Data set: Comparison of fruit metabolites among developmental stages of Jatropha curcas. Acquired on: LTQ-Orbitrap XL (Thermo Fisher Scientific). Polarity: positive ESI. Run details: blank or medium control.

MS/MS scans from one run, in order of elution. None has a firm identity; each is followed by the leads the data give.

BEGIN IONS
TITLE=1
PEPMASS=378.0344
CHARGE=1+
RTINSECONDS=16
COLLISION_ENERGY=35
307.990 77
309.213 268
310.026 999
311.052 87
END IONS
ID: Likely inorganic or metal-containing ion. This scan alone may not settle the call. Estimated probability 0.78.

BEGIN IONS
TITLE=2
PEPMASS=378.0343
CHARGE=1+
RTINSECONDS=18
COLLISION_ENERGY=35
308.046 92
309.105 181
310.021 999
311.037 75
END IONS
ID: Likely inorganic or metal-containing ion. This scan alone may not settle the call. Estimated probability 0.78.

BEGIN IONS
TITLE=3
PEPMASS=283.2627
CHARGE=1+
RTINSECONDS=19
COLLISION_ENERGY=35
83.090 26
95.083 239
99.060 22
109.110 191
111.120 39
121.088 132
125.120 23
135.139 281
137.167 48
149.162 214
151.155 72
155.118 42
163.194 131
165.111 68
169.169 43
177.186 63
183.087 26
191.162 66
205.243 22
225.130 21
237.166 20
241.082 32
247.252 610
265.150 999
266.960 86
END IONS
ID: Ion formula probably C18H35O2+. The call may need more than this one scan. Much of the strong signal is not assigned to this ion.
